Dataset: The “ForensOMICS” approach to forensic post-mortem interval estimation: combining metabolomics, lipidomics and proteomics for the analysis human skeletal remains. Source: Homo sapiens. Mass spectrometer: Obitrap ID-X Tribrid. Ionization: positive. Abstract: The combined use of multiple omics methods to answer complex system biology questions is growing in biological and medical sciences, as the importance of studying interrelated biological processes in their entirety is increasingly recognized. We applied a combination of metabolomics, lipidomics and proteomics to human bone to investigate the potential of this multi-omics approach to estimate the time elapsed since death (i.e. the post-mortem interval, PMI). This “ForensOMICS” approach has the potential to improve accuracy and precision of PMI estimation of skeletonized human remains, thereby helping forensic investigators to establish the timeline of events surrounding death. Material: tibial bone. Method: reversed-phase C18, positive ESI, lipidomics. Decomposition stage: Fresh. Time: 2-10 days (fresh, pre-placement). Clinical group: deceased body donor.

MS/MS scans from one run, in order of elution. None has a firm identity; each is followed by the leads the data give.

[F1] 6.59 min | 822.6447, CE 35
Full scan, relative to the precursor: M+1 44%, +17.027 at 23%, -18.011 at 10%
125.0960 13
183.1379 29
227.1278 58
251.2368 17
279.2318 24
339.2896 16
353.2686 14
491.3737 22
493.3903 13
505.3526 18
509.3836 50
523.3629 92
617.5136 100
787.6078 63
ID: Best ion formula, uncertain: C48H88NO9+.
Fragment ions: m/z 125.0960 C8H13O+; m/z 183.1379 C11H19O2+; m/z 227.1278 C12H19O4+; m/z 251.2368 C17H31O+; m/z 279.2318 C18H31O2+; m/z 339.2896 C21H39O3+; m/z 353.2686 C21H37O4+; m/z 491.3737 C30H51O5+; m/z 505.3526 C30H49O6+; m/z 509.3836 C30H53O6+; m/z 523.3629 C30H51O7+; m/z 617.5136 C39H69O5+; m/z 787.6078 C48H83O8+

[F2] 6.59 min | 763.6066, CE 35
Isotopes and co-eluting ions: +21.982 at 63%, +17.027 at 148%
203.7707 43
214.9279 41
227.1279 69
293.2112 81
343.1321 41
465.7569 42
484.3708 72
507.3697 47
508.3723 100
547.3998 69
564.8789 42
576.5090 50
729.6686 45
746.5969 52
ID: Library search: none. No formula scored well.

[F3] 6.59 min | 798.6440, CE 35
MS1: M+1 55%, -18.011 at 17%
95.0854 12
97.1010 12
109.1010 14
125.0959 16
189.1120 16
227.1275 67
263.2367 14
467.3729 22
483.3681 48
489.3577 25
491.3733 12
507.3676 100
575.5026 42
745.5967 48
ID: Best ion formula, uncertain: C46H88NO9+.
Fragment ions: m/z 95.0854 C7H11+; m/z 97.1010 C7H13+; m/z 109.1010 C8H13+; m/z 125.0959 C8H13O+; m/z 189.1120 C9H17O4+; m/z 227.1275 C12H19O4+; m/z 263.2367 C18H31O+; m/z 467.3729 C28H51O5+; m/z 483.3681 C28H51O6+; m/z 575.5026 C37H67O4+; m/z 745.5967 C46H81O7+

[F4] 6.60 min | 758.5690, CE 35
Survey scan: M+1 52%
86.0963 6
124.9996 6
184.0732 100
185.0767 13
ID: A weak lead: PC 34:2, C42H80NO8P, [M+H]+.
Fragment ions: m/z 86.0963 C5H12N+; m/z 124.9996 C2H6O4P+; m/z 184.0732 C5H15NO4P+

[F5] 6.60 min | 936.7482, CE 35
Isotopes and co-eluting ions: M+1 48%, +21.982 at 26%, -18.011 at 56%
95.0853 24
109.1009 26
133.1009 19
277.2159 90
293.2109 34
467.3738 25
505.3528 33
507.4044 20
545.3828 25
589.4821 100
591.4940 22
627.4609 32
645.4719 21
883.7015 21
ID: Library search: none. No formula scored well. Fragments with one fitting formula: 133.1009 C10H13+, 109.1009 C8H13+, 95.0853 C7H11+.

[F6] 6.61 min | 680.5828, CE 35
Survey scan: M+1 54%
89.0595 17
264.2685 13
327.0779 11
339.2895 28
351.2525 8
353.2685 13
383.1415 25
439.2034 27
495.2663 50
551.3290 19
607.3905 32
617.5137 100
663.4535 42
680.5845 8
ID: Best ion formula, uncertain: C41H78NO6+.

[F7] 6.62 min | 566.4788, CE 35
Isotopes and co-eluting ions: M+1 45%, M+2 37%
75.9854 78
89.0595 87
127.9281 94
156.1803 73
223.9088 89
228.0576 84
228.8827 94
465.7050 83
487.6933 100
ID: Best ion formula, uncertain: C34H64NO5+. A better scan would help confirm this. Much of the strong signal is not assigned to this ion.

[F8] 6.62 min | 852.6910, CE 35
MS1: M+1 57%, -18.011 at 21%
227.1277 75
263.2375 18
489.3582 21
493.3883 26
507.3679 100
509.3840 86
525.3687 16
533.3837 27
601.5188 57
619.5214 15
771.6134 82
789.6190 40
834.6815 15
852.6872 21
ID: Best ion formula, uncertain: C50H94NO9+.
Fragment ions: m/z 227.1277 C12H19O4+; m/z 493.3883 C30H53O5+; m/z 507.3679 C30H51O6+; m/z 509.3840 C30H53O6+; m/z 601.5188 C39H69O4+; m/z 771.6134 C48H83O7+; m/z 834.6815 C50H92NO8+; m/z 852.6872 precursor

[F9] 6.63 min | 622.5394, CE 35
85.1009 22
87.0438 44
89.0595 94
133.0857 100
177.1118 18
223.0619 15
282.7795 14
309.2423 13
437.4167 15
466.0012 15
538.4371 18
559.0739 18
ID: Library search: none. No formula scored well. Fragments with one fitting formula: 133.0857 C6H13O3+, 89.0595 C4H9O2+, 87.0438 C4H7O2+, 85.1009 C6H13+. Often a marker: 133.0857 (polyethylene glycol unit), 89.0595 (polyethylene glycol unit); isomers are possible. The spectrum may be mixed.

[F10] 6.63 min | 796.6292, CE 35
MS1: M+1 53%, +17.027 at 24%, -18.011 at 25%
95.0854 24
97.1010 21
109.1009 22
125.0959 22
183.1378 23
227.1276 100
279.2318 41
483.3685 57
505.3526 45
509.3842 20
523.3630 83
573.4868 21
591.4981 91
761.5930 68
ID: Best ion formula, uncertain: C46H86NO9+.
Fragment ions: m/z 95.0854 C7H11+; m/z 97.1010 C7H13+; m/z 109.1009 C8H13+; m/z 125.0959 C8H13O+; m/z 183.1378 C11H19O2+; m/z 227.1276 C12H19O4+; m/z 279.2318 C18H31O2+; m/z 483.3685 C28H51O6+; m/z 509.3842 C30H53O6+; m/z 523.3630 C30H51O7+; m/z 573.4868 C37H65O4+; m/z 591.4981 C37H67O5+; m/z 761.5930 C46H81O8+

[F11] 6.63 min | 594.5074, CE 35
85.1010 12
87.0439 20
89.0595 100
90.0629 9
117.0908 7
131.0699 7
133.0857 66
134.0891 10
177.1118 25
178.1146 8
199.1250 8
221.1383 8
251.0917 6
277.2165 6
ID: C36H68NO5+; most likely C36H64O5 as [M+NH4]+. No structure assigned. A better scan would help confirm this.
Fragment ions: m/z 85.1010 C6H13+; m/z 87.0439 C4H7O2+; m/z 117.0908 C6H13O2+; m/z 131.0699 C6H11O3+; m/z 277.2165 C18H29O2+

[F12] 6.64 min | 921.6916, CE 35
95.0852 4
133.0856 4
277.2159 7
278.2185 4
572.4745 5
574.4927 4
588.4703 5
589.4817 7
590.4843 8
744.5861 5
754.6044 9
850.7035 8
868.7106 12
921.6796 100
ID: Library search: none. No formula scored well. Fragments with one fitting formula: 133.0856 C6H13O3+, 95.0852 C7H11+. Often a marker: 133.0856 (polyethylene glycol unit); isomers are possible.

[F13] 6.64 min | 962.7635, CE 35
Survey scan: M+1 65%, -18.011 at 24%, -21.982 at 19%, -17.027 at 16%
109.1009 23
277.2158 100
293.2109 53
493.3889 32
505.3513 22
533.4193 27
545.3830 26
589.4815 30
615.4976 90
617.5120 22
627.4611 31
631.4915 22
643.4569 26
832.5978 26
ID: Best ion formula, uncertain: C57H104NO10+.
Fragment ions: m/z 109.1009 C8H13+; m/z 277.2158 C18H29O2+; m/z 293.2109 C18H29O3+; m/z 493.3889 C30H53O5+; m/z 505.3513 C30H49O6+; m/z 533.4193 C33H57O5+; m/z 545.3830 C33H53O6+; m/z 589.4815 C37H65O5+; m/z 615.4976 C39H67O5+; m/z 617.5120 C39H69O5+; m/z 631.4915 C39H67O6+

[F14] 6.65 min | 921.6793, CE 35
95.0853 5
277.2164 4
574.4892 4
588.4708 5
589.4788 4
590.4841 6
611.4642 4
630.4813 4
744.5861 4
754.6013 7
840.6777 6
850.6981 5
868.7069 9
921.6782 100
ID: Best ion formula, uncertain: C55H94NaO9+. This ion alone may not settle the call. The spectrum may be mixed.
Fragment ions: m/z 95.0853 C7H11+; m/z 277.2164 C18H29O2+; m/z 589.4788 C35H66NaO5+; m/z 630.4813 C37H67NaO6+•; m/z 921.6782 precursor

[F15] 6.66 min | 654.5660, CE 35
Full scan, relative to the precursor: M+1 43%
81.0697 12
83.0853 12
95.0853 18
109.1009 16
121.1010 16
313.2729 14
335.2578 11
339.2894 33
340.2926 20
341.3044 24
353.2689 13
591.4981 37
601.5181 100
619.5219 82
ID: C39H76NO6+; most likely C39H72O6 as [M+NH4]+. No structure assigned.
Fragment ions: m/z 81.0697 C6H9+; m/z 83.0853 C6H11+; m/z 95.0853 C7H11+; m/z 109.1009 C8H13+; m/z 121.1010 C9H13+; m/z 313.2729 C19H37O3+; m/z 335.2578 C21H35O3+; m/z 339.2894 C21H39O3+; m/z 341.3044 C21H41O3+; m/z 353.2689 C21H37O4+; m/z 591.4981 C37H67O5+; m/z 601.5181 C39H69O4+

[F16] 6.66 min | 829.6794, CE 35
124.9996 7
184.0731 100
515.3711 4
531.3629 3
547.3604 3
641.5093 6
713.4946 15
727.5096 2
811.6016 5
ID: Best ion formula, uncertain: C47H94N2O7P+. A better scan would help confirm this. The spectrum may be mixed.
Fragment ions: m/z 124.9996 C2H6O4P+; m/z 184.0731 C5H15NO4P+

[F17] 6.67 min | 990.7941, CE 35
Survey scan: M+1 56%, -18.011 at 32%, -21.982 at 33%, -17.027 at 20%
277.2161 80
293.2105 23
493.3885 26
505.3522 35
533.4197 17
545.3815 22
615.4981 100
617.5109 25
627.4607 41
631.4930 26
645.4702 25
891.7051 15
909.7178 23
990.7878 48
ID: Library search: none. No formula scored well.

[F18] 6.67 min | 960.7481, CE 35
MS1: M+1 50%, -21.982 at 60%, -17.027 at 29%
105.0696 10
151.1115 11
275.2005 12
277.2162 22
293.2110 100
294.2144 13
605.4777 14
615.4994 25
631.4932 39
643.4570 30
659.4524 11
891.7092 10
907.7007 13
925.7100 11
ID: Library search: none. No formula scored well. Neutral losses: H2O + NH3 to 925.7100. Fragments with one fitting formula: 151.1115 C10H15O+, 105.0696 C8H9+.

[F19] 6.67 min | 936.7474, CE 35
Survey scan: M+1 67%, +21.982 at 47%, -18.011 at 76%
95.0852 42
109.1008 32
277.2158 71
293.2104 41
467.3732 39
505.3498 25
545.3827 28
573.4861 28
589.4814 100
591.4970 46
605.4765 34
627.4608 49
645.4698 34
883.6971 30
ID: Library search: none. No formula scored well. Fragments with one fitting formula: 109.1008 C8H13+, 95.0852 C7H11+.

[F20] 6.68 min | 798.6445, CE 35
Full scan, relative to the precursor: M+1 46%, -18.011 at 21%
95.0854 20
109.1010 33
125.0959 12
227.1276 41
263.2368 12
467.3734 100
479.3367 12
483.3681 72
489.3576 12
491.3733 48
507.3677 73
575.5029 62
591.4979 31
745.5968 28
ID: Best ion formula, uncertain: C46H88NO9+.
Fragment ions: m/z 95.0854 C7H11+; m/z 109.1010 C8H13+; m/z 125.0959 C8H13O+; m/z 227.1276 C12H19O4+; m/z 263.2368 C18H31O+; m/z 467.3734 C28H51O5+; m/z 483.3681 C28H51O6+; m/z 575.5029 C37H67O4+; m/z 591.4979 C37H67O5+; m/z 745.5968 C46H81O7+

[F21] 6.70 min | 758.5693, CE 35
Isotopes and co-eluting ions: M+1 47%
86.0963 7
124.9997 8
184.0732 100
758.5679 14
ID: Probably PC 34:2, C42H80NO8P, as [M+H]+.
Fragment ions: m/z 86.0963 C5H12N+; m/z 124.9997 C2H6O4P+; m/z 184.0732 C5H15NO4P+; m/z 758.5679 precursor

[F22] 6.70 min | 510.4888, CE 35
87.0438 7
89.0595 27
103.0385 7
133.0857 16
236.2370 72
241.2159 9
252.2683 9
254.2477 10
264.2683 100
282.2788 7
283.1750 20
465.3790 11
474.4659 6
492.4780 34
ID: A weak lead: Cer 32:1;O2, C32H63NO3, [M+H]+. The spectrum may be mixed.
Fragment ions: m/z 87.0438 C4H7O2+; m/z 103.0385 C4H7O3+; m/z 236.2370 C16H30N+; m/z 241.2159 C15H29O2+; m/z 252.2683 C17H34N+; m/z 254.2477 C16H32NO+; m/z 264.2683 C18H34N+; m/z 282.2788 C18H36NO+; m/z 474.4659 C32H60NO+; m/z 492.4780 C32H62NO2+

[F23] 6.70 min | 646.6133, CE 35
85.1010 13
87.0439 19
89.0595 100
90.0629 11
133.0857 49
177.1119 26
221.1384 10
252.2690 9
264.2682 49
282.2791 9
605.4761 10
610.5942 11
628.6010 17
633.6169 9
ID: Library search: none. No formula scored well. Fragments with one fitting formula: 133.0857 C6H13O3+, 89.0595 C4H9O2+, 87.0439 C4H7O2+, 85.1010 C6H13+. Often a marker: 133.0857 (polyethylene glycol unit), 89.0595 (polyethylene glycol unit); isomers are possible. The spectrum may be mixed.

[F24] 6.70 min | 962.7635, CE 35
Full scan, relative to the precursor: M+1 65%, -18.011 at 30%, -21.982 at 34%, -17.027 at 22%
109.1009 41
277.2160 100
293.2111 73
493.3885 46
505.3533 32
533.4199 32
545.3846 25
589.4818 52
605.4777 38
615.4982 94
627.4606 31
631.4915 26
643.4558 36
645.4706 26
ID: Best ion formula, uncertain: C57H104NO10+.
Fragment ions: m/z 109.1009 C8H13+; m/z 277.2160 C18H29O2+; m/z 293.2111 C18H29O3+; m/z 493.3885 C30H53O5+; m/z 533.4199 C33H57O5+; m/z 545.3846 C33H53O6+; m/z 589.4818 C37H65O5+; m/z 605.4777 C37H65O6+; m/z 615.4982 C39H67O5+; m/z 631.4915 C39H67O6+; m/z 645.4706 C39H65O7+

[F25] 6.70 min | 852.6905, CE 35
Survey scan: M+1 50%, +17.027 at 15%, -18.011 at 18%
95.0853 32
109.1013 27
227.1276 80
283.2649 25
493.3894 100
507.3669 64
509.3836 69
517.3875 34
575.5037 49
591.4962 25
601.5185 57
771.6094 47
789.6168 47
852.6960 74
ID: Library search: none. No formula scored well. Fragments with one fitting formula: 109.1013 C8H13+, 95.0853 C7H11+.

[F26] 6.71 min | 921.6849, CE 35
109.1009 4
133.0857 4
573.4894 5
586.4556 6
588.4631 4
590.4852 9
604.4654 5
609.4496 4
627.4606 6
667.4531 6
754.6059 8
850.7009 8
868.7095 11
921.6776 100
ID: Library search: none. No formula scored well. Fragments with one fitting formula: 133.0857 C6H13O3+, 109.1009 C8H13+. Often a marker: 133.0857 (polyethylene glycol unit); isomers are possible. The spectrum may be mixed.

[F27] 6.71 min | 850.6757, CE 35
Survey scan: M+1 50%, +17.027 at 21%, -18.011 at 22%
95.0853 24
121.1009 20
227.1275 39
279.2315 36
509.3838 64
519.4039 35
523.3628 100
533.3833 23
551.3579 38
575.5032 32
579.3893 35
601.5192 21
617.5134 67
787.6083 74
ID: Best ion formula, uncertain: C50H92NO9+.
Fragment ions: m/z 95.0853 C7H11+; m/z 121.1009 C9H13+; m/z 227.1275 C12H19O4+; m/z 279.2315 C18H31O2+; m/z 509.3838 C30H53O6+; m/z 519.4039 C32H55O5+; m/z 523.3628 C30H51O7+; m/z 533.3833 C32H53O6+; m/z 551.3579 C31H51O8+; m/z 575.5032 C37H67O4+; m/z 579.3893 C33H55O8+; m/z 601.5192 C39H69O4+; m/z 617.5134 C39H69O5+; m/z 787.6083 C48H83O8+

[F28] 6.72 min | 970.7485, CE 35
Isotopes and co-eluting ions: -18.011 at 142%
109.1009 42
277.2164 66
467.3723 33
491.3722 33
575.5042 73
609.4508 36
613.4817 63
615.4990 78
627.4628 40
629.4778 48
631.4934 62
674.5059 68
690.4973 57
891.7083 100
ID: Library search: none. No formula scored well. Fragments with one fitting formula: 109.1009 C8H13+.

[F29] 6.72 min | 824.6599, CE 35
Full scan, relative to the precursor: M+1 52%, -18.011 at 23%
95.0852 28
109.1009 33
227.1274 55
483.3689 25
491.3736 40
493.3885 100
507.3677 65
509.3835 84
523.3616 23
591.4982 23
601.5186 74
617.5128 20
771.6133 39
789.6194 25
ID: Best ion formula, uncertain: C48H90NO9+.
Fragment ions: m/z 95.0852 C7H11+; m/z 109.1009 C8H13+; m/z 227.1274 C12H19O4+; m/z 483.3689 C28H51O6+; m/z 491.3736 C30H51O5+; m/z 493.3885 C30H53O5+; m/z 507.3677 C30H51O6+; m/z 509.3835 C30H53O6+; m/z 523.3616 C30H51O7+; m/z 591.4982 C37H67O5+; m/z 601.5186 C39H69O4+; m/z 617.5128 C39H69O5+; m/z 771.6133 C48H83O7+; m/z 789.6194 C48H85O8+
